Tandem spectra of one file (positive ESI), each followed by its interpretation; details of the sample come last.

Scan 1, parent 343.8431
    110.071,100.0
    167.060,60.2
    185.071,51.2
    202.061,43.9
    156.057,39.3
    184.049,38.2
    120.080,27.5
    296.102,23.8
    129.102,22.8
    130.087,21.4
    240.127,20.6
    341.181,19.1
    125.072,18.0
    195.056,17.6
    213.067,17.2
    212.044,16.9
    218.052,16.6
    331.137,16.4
Formula: undetermined. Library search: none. RT 4.5 min.

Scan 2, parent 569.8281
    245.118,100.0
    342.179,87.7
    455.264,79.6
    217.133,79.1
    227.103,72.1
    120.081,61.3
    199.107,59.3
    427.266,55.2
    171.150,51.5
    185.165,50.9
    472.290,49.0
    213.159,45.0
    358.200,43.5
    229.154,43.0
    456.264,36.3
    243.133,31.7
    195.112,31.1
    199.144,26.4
Formula: undetermined. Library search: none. RT 4.2 min.

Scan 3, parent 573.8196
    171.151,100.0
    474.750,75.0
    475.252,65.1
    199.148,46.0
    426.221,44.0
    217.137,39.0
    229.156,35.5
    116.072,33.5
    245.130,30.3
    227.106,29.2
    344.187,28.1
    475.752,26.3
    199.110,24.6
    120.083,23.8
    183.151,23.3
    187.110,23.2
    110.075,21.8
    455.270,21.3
Small ions: 116.072 C5H10NO2+. Formula: undetermined. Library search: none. RT 4.1 min.

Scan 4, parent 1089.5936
    383.228,100.0
    627.347,55.8
    1089.592,46.3 = precursor
    229.154,36.5
    300.190,28.2
    628.350,19.0
    384.230,18.4
    376.187,14.3
    790.412,13.7
    326.208,13.0
    245.124,12.8
    707.377,12.8
    201.124,12.5 = C9H17N2O3+
    454.193,12.5
    601.268,12.2
    261.124,10.9
    344.181,10.5
    399.201,9.3
[M+H]+ of C55H80N10O13; a weak lead is CCC(C)C(NC(=O)C1CCCN1C(=O)CNC(=O)C1CCCN1C(=O)C(Cc1ccccc1)NC(=O)C1CCCN1C(=O)C(Cc1ccc(O)cc1)NC(=O)C(NC(=O)C(CC(C)C)NC(=O)C(N)CO)C(C)C)C(=O)O or something close to it. Estimated probability 0.50. RT 4.3 min.
Possible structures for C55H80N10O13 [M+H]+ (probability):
- CCC(C)C(NC(=O)C1CCCN1C(=O)CNC(=O)C1CCCN1C(=O)C(Cc1ccccc1)NC(=O)C1CCCN1C(=O)C(Cc1ccc(O)cc1)NC(=O)C(NC(=O)C(CC(C)C)NC(=O)C(N)CO)C(C)C)C(=O)O: 10%
- not listed: 90%

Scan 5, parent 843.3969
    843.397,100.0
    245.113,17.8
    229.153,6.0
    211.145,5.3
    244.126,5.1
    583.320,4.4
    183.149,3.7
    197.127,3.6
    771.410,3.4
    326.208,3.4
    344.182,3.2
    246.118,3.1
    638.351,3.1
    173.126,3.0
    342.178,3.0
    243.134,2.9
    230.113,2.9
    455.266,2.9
Likely formula C41H56N8O10 ([M+Na]+, ion C41H56N8NaO10+). Another ion of the same compound would help confirm this. Estimated probability 0.72. RT 4.5 min.

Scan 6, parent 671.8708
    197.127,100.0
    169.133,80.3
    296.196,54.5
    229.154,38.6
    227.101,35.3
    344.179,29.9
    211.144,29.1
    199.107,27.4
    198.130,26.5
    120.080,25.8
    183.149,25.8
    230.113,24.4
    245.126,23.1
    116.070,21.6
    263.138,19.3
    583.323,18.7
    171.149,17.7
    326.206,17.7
Small ions: 116.070 C5H10NO2+. Formula: undetermined. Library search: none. RT 4.4 min.

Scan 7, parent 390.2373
    188.143,100.0 = C13H18N+
    132.080,64.4 = C9H10N+
    277.155,39.6 = C15H21N2O3+ loss of C6H11NO
    231.148,28.2 = C14H19N2O+ loss of C7H13NO3
    120.081,24.4 = C8H10N+
    245.165,20.4 = C15H21N2O+ loss of C6H11NO3
    189.145,10.9
    278.160,9.3
    153.068,8.8
    116.070,8.5 = C5H10NO2+
    105.069,8.4 = C8H9+
    257.144,8.2
    172.119,7.2
    115.054,7.1 = C9H7+
    183.145,7.1
    332.175,7.0
    86.096,6.5 = C5H12N+
    152.084,6.4
Best ion formula, uncertain: C21H32N3O4+. Estimated probability 0.78. RT 4.2 min.

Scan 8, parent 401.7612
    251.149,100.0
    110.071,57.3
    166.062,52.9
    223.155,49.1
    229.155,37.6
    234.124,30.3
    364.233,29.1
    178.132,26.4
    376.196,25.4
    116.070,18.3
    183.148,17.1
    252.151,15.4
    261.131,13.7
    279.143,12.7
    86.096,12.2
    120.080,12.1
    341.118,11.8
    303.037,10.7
Small ions: 116.070 C5H10NO2+, 86.096 C5H12N+. Formula: undetermined. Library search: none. RT 4.3 min.

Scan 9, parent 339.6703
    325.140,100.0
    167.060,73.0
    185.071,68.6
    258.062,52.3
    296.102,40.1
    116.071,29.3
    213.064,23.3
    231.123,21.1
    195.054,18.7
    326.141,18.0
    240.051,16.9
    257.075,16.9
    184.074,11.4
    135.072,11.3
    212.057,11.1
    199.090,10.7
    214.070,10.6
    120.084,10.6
Small ions: 116.071 C5H10NO2+. Formula: undetermined. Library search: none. RT 4.5 min.

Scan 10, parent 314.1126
    167.060,100.0 = C11H7N2+ loss of C5H9NO4
    185.071,94.2 = C11H9N2O+ loss of C5H7NO3
    213.066,30.7 = C12H9N2O2+ loss of C4H7NO2
    268.108,17.5 = C15H14N3O2+ loss of CH2O2
    195.054,13.4 = C12H7N2O+ loss of C4H9NO3
    250.097,13.2 = C15H12N3O+ loss of CH2O2 + H2O
    168.062,10.3
    186.073,10.1
    214.069,6.8
    140.048,6.2 = C10H6N+ loss of C6H10N2O4
    296.101,5.2 = C16H14N3O3+ loss of H2O
    314.113,5.0 = precursor
    269.108,3.9
    200.165,2.5
    251.099,2.1
    231.124,2.1
    196.060,2.1
    194.074,1.9
Tentatively CC(O)C(NC(=O)c1cc2c(cn1)[nH]c1ccccc12)C(=O)O (C16H15N3O4, [M+H]+). Estimated probability 0.61. RT 4.6 min.
Possible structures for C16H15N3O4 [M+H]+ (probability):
- CC(O)C(NC(=O)c1cc2c(cn1)[nH]c1ccccc12)C(=O)O: 61%
- CC(O)C(NC(=O)c1nccc2c1[nH]c1ccccc12)C(=O)O (in silico): 4%
- not listed: 35%

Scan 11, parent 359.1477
    91.055,100.0 = C7H7+
    110.069,12.2
    247.120,11.4
    105.034,10.9 = C7H5O+
    111.043,10.7 = C6H7O2+
    92.058,9.7
    180.041,7.4
    203.081,7.2
    167.059,7.1
    129.101,6.8
    235.111,6.6 = C17H15O+ loss of C3H8O5
    194.119,6.6
    79.055,6.3 = C6H7+
    107.049,6.0 = C7H7O+
    357.260,6.0
    84.046,5.7
    127.045,5.5
    304.056,5.5
Likely formula C20H22O6 ([M+H]+, ion C20H23O6+). Estimated probability 0.82. RT 4.8 min.
Possible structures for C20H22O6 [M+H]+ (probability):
- OCC1OC(c2ccccc2)OC2C(CO)OC(c3ccccc3)OC12: 38%
- OCC(O)C1OC(c2ccccc2)OC2COC(c3ccccc3)OC21: 21%
- OC1C(OCc2ccccc2)OC2COC(c3ccccc3)OC2C1O: 3%
- not listed: 38%

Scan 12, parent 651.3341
    229.154,100.0 = C11H21N2O3+
    212.103,47.4 = C9H14N3O3+
    440.249,22.5
    230.157,14.4
    184.107,13.9
    309.143,13.1
    183.148,11.7 = C10H19N2O+
    167.081,11.4 = C8H11N2O2+
    195.076,8.0 = C9H11N2O3+
    211.144,7.6 = C11H19N2O2+
    441.250,7.1
    343.196,6.9
    213.105,6.1
    264.134,5.7 = C13H18N3O3+
    230.113,5.4 = C9H16N3O4+
    423.222,5.1
    110.072,3.9
    326.173,3.7
Likely formula C30H46N6O10 ([M+H]+, ion C30H47N6O10+). This scan alone may not settle the call. Estimated probability 0.86. RT 4.0 min.

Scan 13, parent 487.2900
    215.139,100.0 = C10H19N2O3+
    188.143,89.8 = C13H18N+
    245.165,66.1 = C15H21N2O+
    132.081,49.0 = C9H10N+
    229.133,46.1 = C14H17N2O+
    273.159,42.3
    374.206,37.0 = C20H28N3O4+ loss of C6H11NO
    105.069,12.7 = C8H9+
    246.167,11.7
    375.212,11.3
    216.141,11.1
    189.147,11.1
    169.132,10.5 = C9H17N2O+
    226.118,10.0 = C10H16N3O3+
    257.127,9.9
    183.149,9.5 = C10H19N2O+
    230.137,9.1
    116.069,8.7
Likely formula C26H38N4O5 ([M+H]+, ion C26H39N4O5+). Estimated probability 0.76. RT 4.2 min.

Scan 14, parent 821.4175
    821.415,100.0 = precursor
    793.420,48.0 = C40H57N8O9+ loss of CO
    429.212,40.1
    229.155,30.9
    457.205,28.5
    577.293,27.4
    337.222,24.9
    365.217,24.2
    183.148,21.5 = C10H19N2O+
    326.206,20.0
    794.426,18.5
    230.113,17.5
    360.189,16.3
    155.081,13.9 = C7H11N2O2+
    211.145,13.2 = C11H19N2O2+
    213.087,12.9
    245.113,12.8
    252.131,12.5 = C7H18N5O5+
Likely formula C41H56N8O10 ([M+H]+, ion C41H57N8O10+). Estimated probability 0.77. RT 4.5 min.

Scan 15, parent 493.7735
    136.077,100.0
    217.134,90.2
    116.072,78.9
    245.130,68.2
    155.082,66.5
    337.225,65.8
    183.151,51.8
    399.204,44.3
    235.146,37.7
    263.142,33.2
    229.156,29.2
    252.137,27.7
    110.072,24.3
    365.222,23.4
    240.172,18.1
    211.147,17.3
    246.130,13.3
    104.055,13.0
Small ions: 116.072 C5H10NO2+. Formula: undetermined. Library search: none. RT 4.2 min.

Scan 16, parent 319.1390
    146.035,100.0 = C7H4N3O+ loss of C8H15NO3
    231.122,85.3 = C12H15N4O+ loss of C3H4O3
    163.062,68.9 = C7H7N4O+ loss of C8H12O3
    277.129,64.3 = C13H17N4O3+ loss of C2H2O
    108.056,39.4 = C5H6N3+
    110.071,29.4 = C5H8N3+
    148.051,27.5 = C7H6N3O+ loss of C8H13NO3
    278.132,23.8
    118.041,23.4
    120.080,19.5 = C8H10N+ loss of C7H9N3O4
    102.055,18.0 = C4H8NO2+
    164.046,18.0 = C7H6N3O2+ loss of C8H13NO2
    319.135,17.6
    205.068,16.5
    233.142,16.1 = C12H17N4O+ loss of C3H2O3
    207.125,15.9 = C10H15N4O+ loss of C5H4O3
    129.100,15.2
    175.089,15.0
Best ion formula, uncertain: C15H19N4O4+. This scan alone may not settle the call. Estimated probability 0.86. RT 4.4 min.

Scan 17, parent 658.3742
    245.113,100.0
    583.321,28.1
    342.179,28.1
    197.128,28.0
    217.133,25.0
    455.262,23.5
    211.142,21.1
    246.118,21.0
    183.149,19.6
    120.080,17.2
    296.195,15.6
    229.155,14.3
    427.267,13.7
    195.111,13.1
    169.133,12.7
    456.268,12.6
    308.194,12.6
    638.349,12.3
Formula: undetermined. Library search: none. RT 4.5 min.

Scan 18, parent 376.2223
    174.127,100.0 = C12H16N+
    263.139,45.9 = C14H19N2O3+ loss of C6H11NO
    106.065,44.5 = C7H8N+
    217.132,27.4 = C13H17N2O+ loss of C7H13NO3
    118.066,24.9 = C8H8N+
    231.147,22.3 = C14H19N2O+ loss of C6H11NO3
    175.129,13.4
    91.053,10.9 = C7H7+
    247.156,10.0
    264.142,9.2
    160.111,8.6 = C11H14N+
    232.155,8.4 = C11H22NO4+ loss of C9H8N2
    129.102,8.0 = C6H13N2O+
    134.073,7.7
    107.069,7.3
    218.135,7.3
    211.147,6.3 = C16H19+ loss of C4H11N3O4
    183.148,6.1 = C10H19N2O+ loss of C10H11NO3
Best ion formula, uncertain: C20H30N3O4+. This scan alone may not settle the call. Estimated probability 0.86. RT 4.2 min.

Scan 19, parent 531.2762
    531.276,100.0 = precursor
    348.189,26.5
    434.223,25.4 = C20H33N3NaO6+ loss of C5H7NO
    321.142,12.7
    251.136,11.5
    388.217,10.5
    418.190,9.6
    229.153,9.4
    211.138,9.3 = C6H19N4O4+
    110.071,7.2
    138.052,6.3
    86.098,6.0 = C5H12N+
    129.101,5.5 = C6H13N2O+
    235.107,5.5
    120.081,5.4 = C8H10N+
    489.265,5.0 = C23H38N4NaO6+ loss of C2H2O
    136.075,4.3
    155.080,4.3
Likely formula C25H40N4O7 ([M+Na]+, ion C25H40N4NaO7+). This scan alone may not settle the call. Estimated probability 0.90. RT 4.6 min.

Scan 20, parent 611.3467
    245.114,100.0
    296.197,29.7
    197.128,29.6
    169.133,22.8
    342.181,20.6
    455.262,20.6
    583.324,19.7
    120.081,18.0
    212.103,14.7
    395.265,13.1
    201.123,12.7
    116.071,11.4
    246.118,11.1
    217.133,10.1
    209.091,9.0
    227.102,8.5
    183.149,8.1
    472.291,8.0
Small ions: 116.071 C5H10NO2+. Formula: undetermined. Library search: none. RT 4.2 min.

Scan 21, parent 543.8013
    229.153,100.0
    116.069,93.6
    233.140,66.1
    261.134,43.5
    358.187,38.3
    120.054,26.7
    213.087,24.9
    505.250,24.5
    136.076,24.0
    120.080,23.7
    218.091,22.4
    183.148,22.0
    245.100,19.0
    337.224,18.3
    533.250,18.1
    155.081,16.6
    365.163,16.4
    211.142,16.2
Small ions: 116.069 C5H10NO2+. Formula: undetermined. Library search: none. RT 4.8 min.

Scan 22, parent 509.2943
    281.148,100.0
    229.152,95.7 = C11H21N2O3+
    116.071,45.7 = C5H10NO2+
    326.206,45.3 = C16H28N3O4+ loss of C9H13NO3
    211.145,40.6 = C11H19N2O2+
    283.129,34.7 = C13H19N2O5+
    120.079,32.7
    183.149,31.3 = C10H19N2O+
    156.106,30.9
    268.074,27.0
    223.183,26.8
    230.154,26.3
    213.072,25.7
    371.179,25.4 = C17H27N2O7+ loss of C8H14N2
    257.134,25.0
    235.116,24.5
    245.128,24.5 = C14H17N2O2+
    350.129,24.5
Likely formula C25H40N4O7 ([M+H]+, ion C25H41N4O7+). This scan alone may not settle the call. Estimated probability 0.85. RT 4.7 min.

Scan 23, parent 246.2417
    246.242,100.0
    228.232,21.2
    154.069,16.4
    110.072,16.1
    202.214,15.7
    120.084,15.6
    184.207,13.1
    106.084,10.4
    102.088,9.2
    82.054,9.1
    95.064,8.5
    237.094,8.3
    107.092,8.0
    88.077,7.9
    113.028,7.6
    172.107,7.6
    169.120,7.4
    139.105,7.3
Best ion formula, uncertain: C14H32NO2+. RT 4.6 min.

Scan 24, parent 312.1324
    273.134,100.0
    178.061,58.0 = C8H8N3O2+ loss of C9H10O
    188.045,49.8 = C9H6N3O2+ loss of C8H12O
    160.050,41.1 = C8H6N3O+ loss of C9H12O2
    206.055,32.6 = C9H8N3O3+ loss of C8H10
    116.070,18.6 = C5H10NO2+ loss of C12H8N2O
    185.072,18.4 = C11H9N2O+ loss of C6H9NO2
    167.060,16.1 = C11H7N2+ loss of C6H11NO3
    274.136,14.2
    217.071,9.1
    255.117,8.0
    179.066,7.0
    200.165,6.3
    301.125,6.3
    110.071,5.4 = C5H8N3+
    195.059,5.2
    207.056,5.2
    208.061,5.2
Best ion formula, uncertain: C17H18N3O3+. Estimated probability 0.85. RT 4.7 min.

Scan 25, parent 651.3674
    244.128,100.0
    245.129,26.7
    229.154,24.3 = C11H21N2O3+
    147.077,21.5 = C5H11N2O3+
    455.261,18.2
    344.179,14.9
    110.071,14.4 = C5H8N3+
    183.148,13.7 = C10H19N2O+
    211.145,12.8 = C11H19N2O2+
    129.101,11.4
    554.332,10.9
    309.179,10.2
    296.196,9.9
    170.137,9.1
    215.139,9.1 = C10H19N2O3+
    383.230,9.1
    227.101,9.0
    342.181,8.6
Likely formula C31H50N6O9 ([M+H]+, ion C31H51N6O9+). This scan alone may not settle the call. Estimated probability 0.80. RT 4.5 min.

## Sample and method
Source given for the study: environmental samples
Acquired on: maXis
Preparation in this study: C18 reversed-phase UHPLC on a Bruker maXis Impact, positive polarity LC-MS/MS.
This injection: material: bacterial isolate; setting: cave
Project: Cave Bacteria Metabolic Profiling
